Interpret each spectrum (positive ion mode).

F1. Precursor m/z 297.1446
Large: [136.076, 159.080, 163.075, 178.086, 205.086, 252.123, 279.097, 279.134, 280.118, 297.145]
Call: Ion formula probably C14H21N2O5+. Eluted at 2.2 min.
Fragment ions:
- 136.076 C8H10NO+
- 159.080 C11H11O+
- 178.086 C10H12NO2+
- 205.086 C12H13O3+ loss of C2H8N2O2
- 252.123 C13H18NO4+ loss of CH3NO
- 297.145 C14H21N2O5+ (precursor)

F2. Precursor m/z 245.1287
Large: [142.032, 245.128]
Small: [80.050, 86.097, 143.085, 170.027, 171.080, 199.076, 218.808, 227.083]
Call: The ion is C14H17N2O2+. Possibly formed in the source. Eluted at 2.0 min.

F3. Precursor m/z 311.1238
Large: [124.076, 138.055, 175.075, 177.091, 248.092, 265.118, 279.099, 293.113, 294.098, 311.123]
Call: Neutral losses: NH3 to 294.098, H2O to 293.113, CH4O to 279.099. By mass alone: 138.055 C7H8NO2+, 124.076 C7H10NO+. Eluted at 2.1 min.

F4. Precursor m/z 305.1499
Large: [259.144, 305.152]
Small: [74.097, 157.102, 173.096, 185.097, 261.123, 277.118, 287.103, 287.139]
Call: Ion C16H21N2O4+, likely [M+H]+ of C16H20N2O4; structure open. Eluted at 1.9 min.

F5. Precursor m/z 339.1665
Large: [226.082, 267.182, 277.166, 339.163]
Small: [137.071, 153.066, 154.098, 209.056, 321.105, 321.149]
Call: By mass alone: 153.066 C7H9N2O2+. Eluted at 2.1 min.

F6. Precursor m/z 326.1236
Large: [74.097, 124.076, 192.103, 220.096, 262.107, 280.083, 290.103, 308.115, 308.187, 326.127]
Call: Tentatively O=C(O)CCCC(NC(Cc1ccc(O)cc1)C(=O)O)C(=O)O (C15H19NO7, [M+H]+). Eluted at 1.9 min.
Candidates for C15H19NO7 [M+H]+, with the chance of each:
- O=C(O)CCCC(NC(Cc1ccc(O)cc1)C(=O)O)C(=O)O: 0.56
- CC(=O)OC(C)C(NC(Cc1ccc(O)cc1)C(=O)O)C(=O)O: 0.05
- other: 0.39
Fragment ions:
- 74.097 C4H12N+
- 124.076 C7H10NO+
- 192.103 C11H14NO2+
- 280.083 C13H14NO6+ loss of C2H6O
- 290.103 C15H16NO5+ loss of 2 H2O
- 308.115 C15H18NO6+ loss of H2O
- 326.127 C15H20NO7+ (precursor)

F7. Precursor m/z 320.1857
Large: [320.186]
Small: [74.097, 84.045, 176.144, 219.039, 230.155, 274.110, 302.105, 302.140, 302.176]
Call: Ion formula probably C18H26NO4+. Eluted at 2.2 min.
Fragment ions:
- 74.097 C4H12N+
- 84.045 C4H6NO+
- 176.144 C12H18N+
- 230.155 C15H20NO+ loss of C3H6O3
- 302.176 C18H24NO3+ loss of H2O
- 320.186 C18H26NO4+ (precursor)

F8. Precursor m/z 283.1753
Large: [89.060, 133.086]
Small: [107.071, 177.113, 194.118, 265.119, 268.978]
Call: Likely Hexaethylene glycol, OCCOCCOCCOCCOCCOCCO (C12H26O7, [M+H]+). Eluted at 2.1 min.
Candidates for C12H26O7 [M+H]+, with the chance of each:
- Hexaethylene glycol, OCCOCCOCCOCCOCCOCCO: 0.83
- other: 0.17
Fragment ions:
- 89.060 C4H9O2+ from *CCOCCO
- 133.086 C6H13O3+ from *CCOCCOCCO

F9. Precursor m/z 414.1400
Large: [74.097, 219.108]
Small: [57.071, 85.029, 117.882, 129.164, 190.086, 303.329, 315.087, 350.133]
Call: By mass alone: 74.097 C4H12N+, 57.071 C4H9+. Eluted at 2.0 min.

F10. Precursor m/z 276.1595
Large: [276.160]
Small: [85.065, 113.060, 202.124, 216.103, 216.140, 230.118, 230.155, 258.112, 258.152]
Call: Ion C16H22NO3+, likely [M+H]+ of C16H21NO3; structure open. Eluted at 2.1 min.
Fragment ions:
- 85.065 C5H9O+
- 113.060 C6H9O2+
- 202.124 C13H16NO+ loss of C3H6O2
- 216.103 C13H14NO2+ loss of C3H8O
- 216.140 C14H18NO+ loss of C2H4O2
- 230.118 C14H16NO2+ loss of C2H6O
- 230.155 C15H20NO+ loss of CH2O2
- 276.160 C16H22NO3+ (precursor)

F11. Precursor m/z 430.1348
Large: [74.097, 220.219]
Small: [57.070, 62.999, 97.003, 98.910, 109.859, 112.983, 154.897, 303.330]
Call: Ion formula probably C22H25ClN3O2S+. A better scan would help confirm this. Eluted at 2.1 min.
Fragment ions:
- 57.070 C4H9+
- 74.097 C4H12N+
- 97.003 C3HN2O2+
- 112.983 C2H6ClOS+

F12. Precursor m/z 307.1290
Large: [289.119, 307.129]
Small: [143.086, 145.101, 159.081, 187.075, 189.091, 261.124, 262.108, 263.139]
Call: Ion formula probably C15H19N2O5+. Eluted at 2.0 min.
Fragment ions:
- 143.086 C11H11+
- 145.101 C11H13+
- 159.081 C11H11O+
- 187.075 C12H11O2+
- 189.091 C12H13O2+
- 261.124 C14H17N2O3+ loss of CH2O2
- 262.108 C14H16NO4+ loss of CH3NO
- 263.139 C14H19N2O3+ loss of CO2
- 289.119 C15H17N2O4+ loss of H2O
- 307.129 C15H19N2O5+ (precursor)

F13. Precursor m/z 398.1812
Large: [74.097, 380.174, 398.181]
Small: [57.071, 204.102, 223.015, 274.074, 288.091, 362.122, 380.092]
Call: Tentative formulas, best first: C19H28NO8+ (38% of fragment height). The first would be C19H27NO8 as [M+H]+. Assuming C19H28NO8+: peaks explained: 204.102 C12H14NO2+, 74.097 C4H12N+, 57.071 C4H9+. Eluted at 2.1 min.

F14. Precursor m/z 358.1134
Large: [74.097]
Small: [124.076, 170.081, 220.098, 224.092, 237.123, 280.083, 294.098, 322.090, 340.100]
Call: Ion formula probably C15H20NO9+. Eluted at 2.0 min.
Fragment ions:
- 74.097 C4H12N+
- 124.076 C7H10NO+
- 170.081 C8H12NO3+
- 220.098 C12H14NO3+
- 280.083 C13H14NO6+ loss of C2H6O3
- 294.098 C14H16NO6+ loss of CH2O2 + H2O

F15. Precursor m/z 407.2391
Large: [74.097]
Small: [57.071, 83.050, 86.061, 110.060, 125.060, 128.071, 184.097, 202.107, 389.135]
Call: Ion formula probably C18H35N2O8+. Another ion of the same compound would help confirm this. Eluted at 2.0 min.
Fragment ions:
- 57.071 C4H9+
- 74.097 C4H12N+
- 83.050 C5H7O+
- 86.061 C4H8NO+
- 110.060 C6H8NO+
- 125.060 C7H9O2+
- 128.071 C6H10NO2+
- 184.097 C9H14NO3+

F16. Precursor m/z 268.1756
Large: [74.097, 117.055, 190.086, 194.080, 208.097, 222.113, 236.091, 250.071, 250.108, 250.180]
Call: Ion formula probably C11H26NO6+. The call may need more than this one scan. Eluted at 2.1 min.

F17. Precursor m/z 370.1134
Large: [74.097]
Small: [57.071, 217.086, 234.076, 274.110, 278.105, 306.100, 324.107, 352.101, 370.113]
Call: Ion formula probably C16H20NO9+. Eluted at 2.0 min.
Fragment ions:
- 57.071 C4H9+
- 74.097 C4H12N+
- 217.086 C13H13O3+
- 234.076 C12H12NO4+
- 370.113 C16H20NO9+ (precursor)

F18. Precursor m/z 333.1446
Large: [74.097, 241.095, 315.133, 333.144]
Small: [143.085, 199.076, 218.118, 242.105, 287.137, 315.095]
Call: The ion is C17H21N2O5+. A better scan would help confirm this. Eluted at 2.2 min.

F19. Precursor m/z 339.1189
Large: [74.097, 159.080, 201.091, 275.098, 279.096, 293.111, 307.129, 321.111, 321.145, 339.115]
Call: By mass alone: 74.097 C4H12N+. Eluted at 2.0 min.

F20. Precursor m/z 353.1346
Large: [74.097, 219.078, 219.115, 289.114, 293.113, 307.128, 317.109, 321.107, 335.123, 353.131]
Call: Ion formula probably C16H21N2O7+. A better scan would help confirm this. Eluted at 2.0 min.

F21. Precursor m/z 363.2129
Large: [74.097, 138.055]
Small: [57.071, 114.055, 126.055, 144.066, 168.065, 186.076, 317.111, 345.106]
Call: By mass alone: 138.055 C7H8NO2+, 114.055 C5H8NO2+, 74.097 C4H12N+. Tentative formulas, best first: C16H31N2O7+ (46% of fragment height). Eluted at 1.9 min.

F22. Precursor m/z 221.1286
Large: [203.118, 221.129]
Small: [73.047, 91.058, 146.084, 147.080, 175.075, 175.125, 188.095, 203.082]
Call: Ion C12H17N2O2+, likely [M+H]+ of C12H16N2O2; structure open. Eluted at 1.9 min.
Fragment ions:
- 175.075 C11H11O2+ loss of CH6N2
- 175.125 C11H15N2+ loss of CH2O2
- 203.118 C12H15N2O+ loss of H2O
- 221.129 C12H17N2O2+ (precursor)

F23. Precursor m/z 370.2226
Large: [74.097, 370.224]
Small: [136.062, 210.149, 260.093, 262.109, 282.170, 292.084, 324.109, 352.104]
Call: By mass alone: 136.062 C5H6N5+, 74.097 C4H12N+. Eluted at 2.1 min.

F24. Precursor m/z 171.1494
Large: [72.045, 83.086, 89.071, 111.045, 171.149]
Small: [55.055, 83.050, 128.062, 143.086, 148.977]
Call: Ion C9H19N2O+, likely [M+H]+ of C9H18N2O; structure open. Eluted at 2.0 min.
Candidates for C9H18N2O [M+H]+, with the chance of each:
- 3-Cyclohexyl-1,1-dimethylurea, CN(C)C(=O)NC1CCCCC1: 0.14
- other: 0.86
Fragment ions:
- 55.055 C4H7+
- 72.045 C3H6NO+ loss of C6H13N
- 83.050 C5H7O+ loss of C4H12N2
- 83.086 C6H11+ loss of C3H8N2O
- 89.071 C3H9N2O+ loss of C6H10
- 171.149 C9H19N2O+ (precursor)

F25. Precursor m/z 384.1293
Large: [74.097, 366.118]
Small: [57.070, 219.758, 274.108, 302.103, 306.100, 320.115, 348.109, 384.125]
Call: Ion formula probably C17H22NO9+. A better scan would help confirm this. Eluted at 1.9 min.
Fragment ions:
- 57.070 C4H9+
- 74.097 C4H12N+
- 274.108 C15H16NO4+
- 302.103 C16H16NO5+ loss of CH6O4
- 348.109 C17H18NO7+ loss of 2 H2O

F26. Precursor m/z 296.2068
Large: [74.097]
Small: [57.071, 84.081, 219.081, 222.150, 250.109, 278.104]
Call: By mass alone: 74.097 C4H12N+. Tentative formulas, best first: C13H30NO6+ (37% of fragment height). Eluted at 2.1 min.

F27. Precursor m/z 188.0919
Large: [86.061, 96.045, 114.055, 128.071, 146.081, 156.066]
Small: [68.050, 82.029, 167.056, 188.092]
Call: Ion C8H14NO4+, likely [M+H]+ of C8H13NO4; structure open. Eluted at 2.1 min.
Candidates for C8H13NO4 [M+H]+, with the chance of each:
- methyl (2S,4R)-1-acetyl-4-hydroxypyrrolidine-2-carboxylate, COC(=O)C1CC(O)CN1C(C)=O: 0.09
- methyl (Z)-2-acetamido-4-methoxybut-2-enoate, COCC=C(NC(C)=O)C(=O)OC: 0.06
- other: 0.85
Fragment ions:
- 68.050 C4H6N+
- 82.029 C4H4NO+
- 86.061 C4H8NO+
- 96.045 C5H6NO+ loss of C3H8O3
- 114.055 C5H8NO2+ loss of C3H6O2
- 128.071 C6H10NO2+ loss of C2H4O2
- 146.081 C6H12NO3+ loss of C2H2O
- 156.066 C7H10NO3+ loss of CH4O
- 188.092 C8H14NO4+ (precursor)

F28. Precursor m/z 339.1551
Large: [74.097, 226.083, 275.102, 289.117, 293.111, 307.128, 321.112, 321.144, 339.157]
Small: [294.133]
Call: Ion formula probably C16H23N2O6+. Another ion of the same compound would help confirm this. Eluted at 2.1 min.

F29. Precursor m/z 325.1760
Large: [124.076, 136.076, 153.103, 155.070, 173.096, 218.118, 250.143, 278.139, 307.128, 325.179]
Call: Ion formula probably C16H25N2O5+. Eluted at 1.9 min.
Fragment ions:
- 124.076 C7H10NO+
- 136.076 C8H10NO+
- 153.103 C8H13N2O+
- 155.070 C8H11O3+
- 173.096 C12H13O+
- 218.118 C13H16NO2+
- 325.179 C16H25N2O5+ (precursor)

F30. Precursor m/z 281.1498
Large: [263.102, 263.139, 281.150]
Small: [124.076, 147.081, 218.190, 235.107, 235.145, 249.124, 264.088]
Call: Ion formula probably C14H21N2O4+. Eluted at 2.0 min.
Fragment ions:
- 124.076 C7H10NO+
- 147.081 C10H11O+
- 235.145 C13H19N2O2+ loss of CH2O2
- 249.124 C13H17N2O3+ loss of CH4O
- 263.139 C14H19N2O3+ loss of H2O
- 281.150 C14H21N2O4+ (precursor)

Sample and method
Source given for the study: environmental samples
Acquired on: Q Exactive HF
Preparation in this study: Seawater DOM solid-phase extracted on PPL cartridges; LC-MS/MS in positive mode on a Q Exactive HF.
Setting: ocean cast 43
Method: LC-MS/MS positive mode, Q Exactive HF
Material: seawater dissolved organic matter
Extract: PPL solid-phase extraction
Data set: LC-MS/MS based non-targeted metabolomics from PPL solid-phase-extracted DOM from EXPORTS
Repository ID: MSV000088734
